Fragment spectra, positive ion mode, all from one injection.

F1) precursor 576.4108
TALL, over 20%: m/z 57.0710 [C4H9+] / 89.0607 [C4H9O2+] / 121.0655 [C8H9O+] / 133.0865 / 165.0917 [C10H13O2+] / 177.1130 / 233.1908 [C16H25O+] / 277.2172 [C18H29O2+]
MEDIUM, 5 to 20%: m/z 87.0450 [C4H7O2+] / 559.3859 [C30H55O9+]
Best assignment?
[M+NH4]+ of C30H54O9; best candidate, uncertain: Anapoe-X-114, CC(C)(C)CC(C)(C)c1ccc(OCCOCCOCCOCCOCCOCCOCCOCCO)cc1. Estimated probability 0.54. Observed at 641 s.
Candidates for C30H54O9 [M+NH4]+, with the chance of each: Anapoe-X-114, CC(C)(C)CC(C)(C)c1ccc(OCCOCCOCCOCCOCCOCCOCCOCCO)cc1 54%; CCCCCCCCc1ccc(OCCOCCOCCOCCOCCOCCOCCOCCO)cc1 11%; none of these 35%

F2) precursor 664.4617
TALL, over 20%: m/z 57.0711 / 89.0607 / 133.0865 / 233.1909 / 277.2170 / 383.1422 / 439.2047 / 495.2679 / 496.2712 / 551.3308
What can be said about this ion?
Best ion formula, uncertain: C34H66NO11+. A better scan would help confirm this. Observed at 641 s.

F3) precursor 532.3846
TALL, over 20%: m/z 57.0710 [C4H9+ from *C(C)(C)C] / 89.0607 / 121.0655 [C8H9O+] / 133.0865 / 165.0916 [C10H13O2+] / 233.1907 [C16H25O+ from *CCOc1ccc(C(C)(C)CC(C)(C)C)cc1] / 277.2170 / 403.2337
MEDIUM, 5 to 20%: m/z 177.1129 / 515.3597 [C28H51O8+]
What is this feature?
[M+NH4]+ of C28H50O8, probably CC(C)(C)CC(C)(C)c1ccc(OCCOCCOCCOCCOCCOCCOCCO)cc1. Class: Benzene and substituted derivatives. Estimated probability 0.77. Observed at 646 s.
Candidates for C28H50O8 [M+NH4]+, with the chance of each: CC(C)(C)CC(C)(C)c1ccc(OCCOCCOCCOCCOCCOCCOCCO)cc1 77%; none of these 23%

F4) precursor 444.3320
TALL, over 20%: m/z 57.0710 [C4H9+ from *C(C)(C)C] / 89.0607 / 121.0655 [C8H9O+] / 133.0864 / 165.0916 [C10H13O2+] / 233.1908 [C16H25O+ from *CCOc1ccc(C(C)(C)CC(C)(C)C)cc1] / 315.1812 [C16H27O6+ from *c1ccc(OCCOCCOCCOCCOCCO)cc1] / 427.3070 [C24H43O6+]
MEDIUM, 5 to 20%: m/z 209.1182 [C12H17O3+] / 277.2169
Best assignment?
[M+NH4]+ of C24H42O6, probably CC(C)(C)CC(C)(C)c1ccc(OCCOCCOCCOCCOCCO)cc1. Class: Benzene and substituted derivatives. Estimated probability 0.77. Observed at 648 s.
Candidates for C24H42O6 [M+NH4]+, with the chance of each: CC(C)(C)CC(C)(C)c1ccc(OCCOCCOCCOCCOCCO)cc1 77%; none of these 23%

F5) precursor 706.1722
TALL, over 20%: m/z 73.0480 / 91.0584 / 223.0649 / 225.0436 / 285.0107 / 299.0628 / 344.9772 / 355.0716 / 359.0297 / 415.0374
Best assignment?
Reads as siloxane background ion. Estimated probability 0.95. Observed at 649 s.

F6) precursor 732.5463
TALL, over 20%: m/z 57.0710 [C4H9+] / 71.0866 [C5H11+] / 89.0607 [C4H9O2+] / 133.0865
MEDIUM, 5 to 20%: m/z 73.0659 [C4H9O+] / 85.1022 [C6H13+] / 87.0450 [C4H7O2+] / 117.0918 [C6H13O2+] / 177.1130
SHORT, up to 5%: m/z 107.0711 [C4H11O3+]
Identity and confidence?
[M+NH4]+ of C36H74O13; a weak lead is CCCCCCCCCCCCOCCOCCOCCOCCOCCOCCOCCOCCOCCOCCOCCOCCO or something close to it. Class: Organooxygen compounds. Estimated probability 0.53. Observed at 652 s.
Candidates for C36H74O13 [M+NH4]+, with the chance of each: CCCCCCCCCCCCOCCOCCOCCOCCOCCOCCOCCOCCOCCOCCOCCOCCO 53%; none of these 47%

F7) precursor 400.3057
TALL, over 20%: m/z 57.0710 [C4H9+] / 89.0606 / 101.0969 [C6H13O+] / 121.0654 [C8H9O+] / 133.0865 / 165.0916 [C10H13O2+] / 199.0736 / 271.1547
MEDIUM, 5 to 20%: m/z 55.0554 [C4H7+] / 83.0865 [C6H11+]
Best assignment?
[M+NH4]+ of C22H38O5; a weak lead is Triton X-45(n=4), CC(C)(C)CC(C)(C)c1ccc(OCCOCCOCCOCCO)cc1 or something close to it. Estimated probability 0.51. Observed at 654 s.
Candidates for C22H38O5 [M+NH4]+, with the chance of each: Triton X-45(n=4), CC(C)(C)CC(C)(C)c1ccc(OCCOCCOCCOCCO)cc1 34%; none of these 66%

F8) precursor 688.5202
TALL, over 20%: m/z 89.0607 [C4H9O2+] / 133.0865
MEDIUM, 5 to 20%: m/z 57.0710 [C4H9+] / 71.0866 [C5H11+] / 73.0658 [C4H9O+] / 85.1022 [C6H13+] / 87.0450 [C4H7O2+] / 117.0915 [C6H13O2+] / 177.1129
SHORT, up to 5%: m/z 503.3075
What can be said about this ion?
[M+NH4]+ of C34H70O12; a weak lead is CCCCCCCCCCCCOCCOCCOCCOCCOCCOCCOCCOCCOCCOCCOCCO or something close to it. Class: Organooxygen compounds. Estimated probability 0.57. Observed at 655 s.
Candidates for C34H70O12 [M+NH4]+, with the chance of each: CCCCCCCCCCCCOCCOCCOCCOCCOCCOCCOCCOCCOCCOCCOCCO 57%; none of these 43%

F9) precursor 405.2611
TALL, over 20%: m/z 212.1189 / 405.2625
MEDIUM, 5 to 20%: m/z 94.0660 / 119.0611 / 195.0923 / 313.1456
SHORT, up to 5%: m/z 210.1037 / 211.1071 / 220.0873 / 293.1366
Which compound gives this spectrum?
[M+Na]+ of C22H38O5, probably Triton X-45(n=4), CC(C)(C)CC(C)(C)c1ccc(OCCOCCOCCOCCO)cc1. Class: Benzene and substituted derivatives. Another ion of the same compound would help confirm this. Estimated probability 0.72. Observed at 658 s.

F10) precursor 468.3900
TALL, over 20%: m/z 57.0710 [C4H9+] / 89.0607 / 133.0865 / 283.1761 [C12H27O7+]
MEDIUM, 5 to 20%: m/z 71.0866 [C5H11+] / 85.1022 [C6H13+] / 177.1130 / 239.1495 / 451.3653 [C24H51O7+]
SHORT, up to 5%: m/z 69.0709 [C5H9+]
Which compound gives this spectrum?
[M+NH4]+ of C24H50O7; a weak lead is Hexaethylene glycol monododecyl ether, CCCCCCCCCCCCOCCOCCOCCOCCOCCOCCO or something close to it. Class: Organooxygen compounds. Estimated probability 0.56. Observed at 658 s.
Candidates for C24H50O7 [M+NH4]+, with the chance of each: Hexaethylene glycol monododecyl ether, CCCCCCCCCCCCOCCOCCOCCOCCOCCOCCO 56%; none of these 44%

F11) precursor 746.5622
TALL, over 20%: m/z 89.0607 [C4H9O2+] / 133.0865
MEDIUM, 5 to 20%: m/z 87.0451 [C4H7O2+] / 177.1127 / 547.3357 [C24H51O13+]
SHORT, up to 5%: m/z 57.0710 / 90.0639 / 107.0710 / 131.0709 / 221.1390
Which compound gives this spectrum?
Best ion formula, uncertain: C37H80NO13+. Class: Organooxygen compounds. Estimated probability 0.66. Observed at 660 s.
Candidates for C37H76O13 [M+NH4]+, with the chance of each: CCCCCCCCCCCCCOCCOCCOCCOCCOCCOCCOCCOCCOCCOCCOCCOCCO 16%; CCCCCCCCCCCC(C)OCCOCCOCCOCCOCCOCCOCCOCCOCCOCCOCCOCCO (in silico) 6%; none of these 78%

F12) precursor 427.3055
TALL, over 20%: m/z 57.0710 [C4H9+] / 89.0607 / 121.0655 [C8H9O+] / 133.0865 / 165.0917 [C10H13O2+] / 315.1812 [C16H27O6+]
MEDIUM, 5 to 20%: m/z 121.0290 [C7H5O2+] / 209.1180 [C12H17O3+] / 233.1910 [C16H25O+] / 277.2178 [C18H29O2+]
What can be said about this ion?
[M+H]+ of C24H42O6; best candidate, uncertain: CC(C)(C)CC(C)(C)c1ccc(OCCOCCOCCOCCOCCO)cc1. Class: Benzene and substituted derivatives. Estimated probability 0.69. Observed at 661 s.
Candidates for C24H42O6 [M+H]+, with the chance of each: CC(C)(C)CC(C)(C)c1ccc(OCCOCCOCCOCCOCCO)cc1 69%; none of these 31%

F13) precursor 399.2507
TALL, over 20%: m/z 57.0710 [C4H9+] / 89.0607 [C4H9O2+] / 121.0655 [C8H9O+] / 133.0865 / 165.0916 [C10H13O2+] / 271.1548
MEDIUM, 5 to 20%: m/z 147.0809 [C10H11O+] / 209.1179 [C12H17O3+] / 233.1906 [C16H25O+] / 383.2800
What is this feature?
Best ion formula, uncertain: C18H40O7P+. Estimated probability 0.88. Observed at 662 s.

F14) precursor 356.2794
TALL, over 20%: m/z 57.0710 [C4H9+ from *C(C)(C)C] / 89.0607 / 121.0655 [C8H9O+] / 165.0916 [C10H13O2+] / 227.1285 [C12H19O4+ from *c1ccc(OCCOCCOCCO)cc1]
MEDIUM, 5 to 20%: m/z 93.0708 [C7H9+] / 133.0865 / 139.0759 [C8H11O2+] / 166.0951 / 228.1320
Which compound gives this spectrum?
[M+NH4]+ of C20H34O4, probably CC(C)(C)CC(C)(C)c1ccc(OCCOCCOCCO)cc1. Class: Benzene and substituted derivatives. Estimated probability 0.73. Observed at 663 s.
Candidates for C20H34O4 [M+NH4]+, with the chance of each: CC(C)(C)CC(C)(C)c1ccc(OCCOCCOCCO)cc1 73%; none of these 27%

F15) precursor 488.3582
TALL, over 20%: m/z 57.0710 [C4H9+ from *C(C)(C)C] / 89.0607 / 121.0655 [C8H9O+] / 133.0865 / 165.0917 [C10H13O2+] / 233.1909 [C16H25O+ from *CCOc1ccc(C(C)(C)CC(C)(C)C)cc1] / 277.2172 / 359.2073 / 471.3338 [C26H47O7+]
MEDIUM, 5 to 20%: m/z 177.1130
Best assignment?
[M+NH4]+ of C26H46O7, probably CC(C)(C)CC(C)(C)c1ccc(OCCOCCOCCOCCOCCOCCO)cc1. Class: Benzene and substituted derivatives. Estimated probability 0.78. Observed at 664 s.
Candidates for C26H46O7 [M+NH4]+, with the chance of each: CC(C)(C)CC(C)(C)c1ccc(OCCOCCOCCOCCOCCOCCO)cc1 78%; none of these 22%

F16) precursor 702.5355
TALL, over 20%: m/z 89.0607 [C4H9O2+] / 133.0865 / 177.1129
MEDIUM, 5 to 20%: m/z 87.0450 [C4H7O2+] / 503.3080 [C22H47O12+]
SHORT, up to 5%: m/z 57.0711 / 107.0711 / 130.0869 / 131.0708 / 221.1391
Best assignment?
Best ion formula, uncertain: C35H76NO12+. Estimated probability 0.58. Observed at 664 s.
Candidates for C35H72O12 [M+NH4]+, with the chance of each: CCCCCCCCCCCCCOCCOCCOCCOCCOCCOCCOCCOCCOCCOCCOCCO 41%; none of these 59%

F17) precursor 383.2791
TALL, over 20%: m/z 57.0710 [C4H9+ from *C(C)(C)C] / 89.0606 / 121.0654 [C8H9O+] / 133.0864 / 165.0916 [C10H13O2+] / 271.1547
MEDIUM, 5 to 20%: m/z 93.0708 [C7H9+] / 147.0810 [C10H11O+] / 209.1178 [C12H17O3+] / 233.1909 [C16H25O+ from *CCOc1ccc(C(C)(C)CC(C)(C)C)cc1]
What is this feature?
[M+H]+ of C22H38O5, probably Triton X-45(n=4), CC(C)(C)CC(C)(C)c1ccc(OCCOCCOCCOCCO)cc1. Class: Benzene and substituted derivatives. Estimated probability 0.77. Observed at 666 s.
Candidates for C22H38O5 [M+H]+, with the chance of each: Triton X-45(n=4), CC(C)(C)CC(C)(C)c1ccc(OCCOCCOCCOCCO)cc1 77%; none of these 23%

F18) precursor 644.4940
TALL, over 20%: m/z 57.0711 [C4H9+] / 89.0607 [C4H9O2+] / 133.0865 / 177.1129
MEDIUM, 5 to 20%: m/z 71.0867 [C5H11+] / 73.0659 [C4H9O+] / 85.1021 [C6H13+] / 87.0451 [C4H7O2+] / 117.0918 [C6H13O2+] / 459.2815 [C20H43O11+]
Annotation?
[M+NH4]+ of C32H66O11; a weak lead is CCCCCCCCCCCCOCCOCCOCCOCCOCCOCCOCCOCCOCCOCCO or something close to it. Class: Organooxygen compounds. Estimated probability 0.53. Observed at 668 s.
Candidates for C32H66O11 [M+NH4]+, with the chance of each: CCCCCCCCCCCCOCCOCCOCCOCCOCCOCCOCCOCCOCCOCCO 53%; none of these 47%

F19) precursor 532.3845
TALL, over 20%: m/z 57.0710 [C4H9+] / 89.0607 / 119.0863 [C9H11+] / 121.0654 [C8H9O+] / 133.0865 / 165.0918 [C10H13O2+] / 233.1905 / 277.2173 [C18H29O2+] / 403.2325 / 515.3587
Identity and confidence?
[M+NH4]+ of C28H50O8; best candidate, uncertain: CC(C)(C)CC(C)(C)c1ccc(OCCOCCOCCOCCOCCOCCOCCO)cc1. Class: Benzene and substituted derivatives. A better scan would help confirm this. Estimated probability 0.65. Observed at 668 s.
Candidates for C28H50O8 [M+NH4]+, with the chance of each: CC(C)(C)CC(C)(C)c1ccc(OCCOCCOCCOCCOCCOCCOCCO)cc1 65%; none of these 35%

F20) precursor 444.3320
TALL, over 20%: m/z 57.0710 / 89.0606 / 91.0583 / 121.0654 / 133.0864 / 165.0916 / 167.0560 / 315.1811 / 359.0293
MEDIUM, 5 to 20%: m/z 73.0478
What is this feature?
Fragments with one fitting formula: 121.0654 C8H9O+, 89.0606 C4H9O2+. Often a marker: 89.0606 (polyethylene glycol unit); isomers are possible. No confident formula. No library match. Observed at 669 s.

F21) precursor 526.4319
TALL, over 20%: m/z 89.0607 / 133.0865 / 327.2024 [C14H31O8+]
MEDIUM, 5 to 20%: m/z 57.0711 [C4H9+] / 71.0866 [C5H11+] / 85.1022 [C6H13+] / 177.1128
SHORT, up to 5%: m/z 283.1758 / 326.3072 / 509.4073 [C27H57O8+]
Best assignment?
[M+NH4]+ of C27H56O8; a weak lead is CCCCCCCCCCCCCOCCOCCOCCOCCOCCOCCOCCO or something close to it. Class: Organooxygen compounds. Estimated probability 0.69. Observed at 676 s.
Candidates for C27H56O8 [M+NH4]+, with the chance of each: CCCCCCCCCCCCCOCCOCCOCCOCCOCCOCCOCCO 69%; CC(C)CCCCCCCCCCOCCOCCOCCOCCOCCOCCOCCO 4%; none of these 27%

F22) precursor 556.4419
TALL, over 20%: m/z 89.0606 [C4H9O2+] / 133.0864
MEDIUM, 5 to 20%: m/z 57.0710 [C4H9+] / 71.0866 [C5H11+] / 85.1022 [C6H13+] / 87.0450 [C4H7O2+] / 177.1127 / 371.2286
SHORT, up to 5%: m/z 73.0658 [C4H9O+] / 107.0712 [C4H11O3+]
Which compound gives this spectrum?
[M+NH4]+ of C28H58O9; a weak lead is Octaethylene glycol monododecyl ether, CCCCCCCCCCCCOCCOCCOCCOCCOCCOCCOCCOCCO or something close to it. Class: Organooxygen compounds. Estimated probability 0.57. Observed at 677 s.
Candidates for C28H58O9 [M+NH4]+, with the chance of each: Octaethylene glycol monododecyl ether, CCCCCCCCCCCCOCCOCCOCCOCCOCCOCCOCCOCCO 57%; none of these 43%

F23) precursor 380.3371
TALL, over 20%: m/z 57.0710 [C4H9+] / 71.0866 [C5H11+] / 85.1022 [C6H13+] / 89.0607 / 133.0865 / 195.1234 [C8H19O5+]
MEDIUM, 5 to 20%: m/z 107.0712 [C4H11O3+] / 151.0973 [C6H15O4+] / 177.1130 / 363.3119 [C20H43O5+]
Identity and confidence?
[M+NH4]+ of C20H42O5; a weak lead is 3,6,9,12-Tetraoxatetracosan-1-ol, CCCCCCCCCCCCOCCOCCOCCOCCO or something close to it. Class: Organooxygen compounds. Estimated probability 0.53. Observed at 681 s.
Candidates for C20H42O5 [M+NH4]+, with the chance of each: 3,6,9,12-Tetraoxatetracosan-1-ol, CCCCCCCCCCCCOCCOCCOCCOCCO 53%; 2-[2-[2-[2-(5-methylundecoxy)ethoxy]ethoxy]ethoxy]ethanol, CCCCCCC(C)CCCCOCCOCCOCCOCCO 5%; none of these 42%

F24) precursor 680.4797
TALL, over 20%: m/z 383.1420 [C22H24O4P+] / 439.2048 [C26H32O4P+] / 495.2680 [C30H40O4P+] / 551.3310 [C34H48O4P+] / 607.3933 [C38H56O4P+] / 663.4565 [C42H64O4P+]
MEDIUM, 5 to 20%: m/z 57.0710 [C4H9+ from *C(C)(C)C] / 440.2071 / 496.2712 / 608.3980
What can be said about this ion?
[M+NH4]+ of C42H63O4P, probably Tris(2,4-di-tert-butylphenyl)phosphate, CC(C)(C)c1ccc(OP(=O)(Oc2ccc(C(C)(C)C)cc2C(C)(C)C)Oc2ccc(C(C)(C)C)cc2C(C)(C)C)c(C(C)(C)C)c1. Class: Organic phosphoric acids and derivatives. Estimated probability 0.86. Observed at 683 s.
Candidates for C42H63O4P [M+NH4]+, with the chance of each: Tris(2,4-di-tert-butylphenyl)phosphate, CC(C)(C)c1ccc(OP(=O)(Oc2ccc(C(C)(C)C)cc2C(C)(C)C)Oc2ccc(C(C)(C)C)cc2C(C)(C)C)c(C(C)(C)C)c1 86%; none of these 14%

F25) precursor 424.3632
TALL, over 20%: m/z 89.0606 / 133.0864 / 239.1495
MEDIUM, 5 to 20%: m/z 151.0970 [C6H15O4+] / 177.1127
SHORT, up to 5%: m/z 57.0710 / 71.0866 / 107.0711 [C4H11O3+] / 195.1233 [C8H19O5+] / 240.1528
What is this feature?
[M+NH4]+ of C22H46O6; probably Laureth-5, CCCCCCCCCCCCOCCOCCOCCOCCOCCO or a near isomer. Class: Organooxygen compounds. Estimated probability 0.78. Observed at 684 s.
Candidates for C22H46O6 [M+NH4]+, with the chance of each: Laureth-5, CCCCCCCCCCCCOCCOCCOCCOCCOCCO 26%; CCCCCCCCCCC(C)OCCOCCOCCOCCOCCO 17%; CCCCCCCCCC(CC)OCCOCCOCCOCCOCCO 9%; CCCCCCCC(CCCC)OCCOCCOCCOCCOCCO 4%; none of these 44%

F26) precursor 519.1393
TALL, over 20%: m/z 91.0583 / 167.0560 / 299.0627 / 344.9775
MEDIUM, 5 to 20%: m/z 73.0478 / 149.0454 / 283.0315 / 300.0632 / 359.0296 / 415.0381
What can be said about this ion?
Reads as siloxane background ion. Estimated probability 0.95. Observed at 686 s.

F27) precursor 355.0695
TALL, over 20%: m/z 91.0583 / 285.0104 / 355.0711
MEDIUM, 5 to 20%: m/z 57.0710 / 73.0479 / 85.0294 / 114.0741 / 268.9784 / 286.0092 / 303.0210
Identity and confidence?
Reads as siloxane background ion. Estimated probability 0.95. Observed at 687 s.

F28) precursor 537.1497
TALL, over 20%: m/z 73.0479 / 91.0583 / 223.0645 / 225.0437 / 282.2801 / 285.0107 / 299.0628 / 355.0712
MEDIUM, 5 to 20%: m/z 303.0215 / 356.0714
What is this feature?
Reads as siloxane background ion. Estimated probability 0.95. Observed at 687 s.

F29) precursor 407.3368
TALL, over 20%: m/z 89.0607 / 133.0865 / 195.1232 [C8H19O5+] / 212.1190 / 213.1224
MEDIUM, 5 to 20%: m/z 57.0711 [C4H9+] / 94.0660 / 119.0612 / 195.0938 / 239.1496 [C10H23O6+]
Best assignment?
[M+H]+ of C22H46O6; probably Laureth-5, CCCCCCCCCCCCOCCOCCOCCOCCOCCO or a near isomer. Class: Organooxygen compounds. Estimated probability 0.74. Observed at 688 s.
Candidates for C22H46O6 [M+H]+, with the chance of each: Laureth-5, CCCCCCCCCCCCOCCOCCOCCOCCOCCO 15%; none of these 85%

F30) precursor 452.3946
TALL, over 20%: m/z 89.0607 / 119.0863 [C9H11+] / 133.0865 / 239.1497 [C10H23O6+]
MEDIUM, 5 to 20%: m/z 57.0710 [C4H9+] / 87.0450 [C4H7O2+] / 103.0399 [C4H7O3+] / 177.1129 / 195.1235 [C8H19O5+] / 253.1290
Which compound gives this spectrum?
[M+NH4]+ of C24H50O6; probably CCCCCCCCCCCCCCOCCOCCOCCOCCOCCO or a near isomer. Class: Organooxygen compounds. Estimated probability 0.72. Observed at 689 s.
Candidates for C24H50O6 [M+NH4]+, with the chance of each: CCCCCCCCCCCCCCOCCOCCOCCOCCOCCO 72%; none of these 28%

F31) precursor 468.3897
TALL, over 20%: m/z 89.0607 / 133.0865 / 283.1761 [C12H27O7+]
MEDIUM, 5 to 20%: m/z 57.0710 [C4H9+] / 71.0866 [C5H11+] / 85.1022 [C6H13+] / 177.1128
SHORT, up to 5%: m/z 107.0711 / 195.1233 [C8H19O5+] / 239.1492
Which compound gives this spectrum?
Likely formula C24H50O7 ([M+NH4]+, ion C24H54NO7+). Class: Organooxygen compounds. Estimated probability 0.83. Observed at 690 s.
Candidates for C24H50O7 [M+NH4]+, with the chance of each: Hexaethylene glycol monododecyl ether, CCCCCCCCCCCCOCCOCCOCCOCCOCCOCCO 21%; CCCCCCCCCCC(C)OCCOCCOCCOCCOCCOCCO (in silico) 5%; none of these 74%

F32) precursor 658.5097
TALL, over 20%: m/z 89.0607 [C4H9O2+] / 133.0865 / 177.1129
MEDIUM, 5 to 20%: m/z 57.0711 [C4H9+] / 71.0866 [C5H11+] / 85.1022 [C6H13+] / 87.0451 [C4H7O2+] / 459.2816 [C20H43O11+]
SHORT, up to 5%: m/z 73.0659 [C4H9O+] / 107.0711
Which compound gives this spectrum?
[M+NH4]+ of C33H68O11; a weak lead is C13-Alcohol-10-ethoxylate, CCCCCCCCCCCCCOCCOCCOCCOCCOCCOCCOCCOCCOCCOCCO or something close to it. Class: Organooxygen compounds. Estimated probability 0.52. Observed at 690 s.
Candidates for C33H68O11 [M+NH4]+, with the chance of each: C13-Alcohol-10-ethoxylate, CCCCCCCCCCCCCOCCOCCOCCOCCOCCOCCOCCOCCOCCOCCO 38%; CC(C)CCCCCCCCCCOCCOCCOCCOCCOCCOCCOCCOCCOCCOCCO 4%; none of these 58%

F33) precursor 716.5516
TALL, over 20%: m/z 89.0607 [C4H9O2+] / 133.0865 / 177.1128
MEDIUM, 5 to 20%: m/z 87.0450 [C4H7O2+] / 121.0292 [C7H5O2+] / 503.3100 [C22H47O12+]
SHORT, up to 5%: m/z 107.0709 / 122.0326 / 131.0707 / 221.1392
Which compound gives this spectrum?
Likely formula C36H74O12 ([M+NH4]+, ion C36H78NO12+). Class: Organooxygen compounds. Estimated probability 0.75. Observed at 693 s.
Candidates for C36H74O12 [M+NH4]+, with the chance of each: CCCCCCCCCCCCCCOCCOCCOCCOCCOCCOCCOCCOCCOCCOCCOCCO 46%; none of these 54%

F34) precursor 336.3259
TALL, over 20%: m/z 57.0710 [C4H9+] / 69.0709 [C5H9+] / 81.0709 [C6H9+] / 83.0865 [C6H11+] / 89.0606 / 95.0864 [C7H11+] / 97.1020 [C7H13+] / 109.1019 [C8H13+] / 151.0971 / 319.3011 [C22H39O+]
Which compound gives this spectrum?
Best ion formula, uncertain: C22H42NO+. Estimated probability 0.87. Observed at 698 s.

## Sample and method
Method: laboratory 12
Run type: blank
Data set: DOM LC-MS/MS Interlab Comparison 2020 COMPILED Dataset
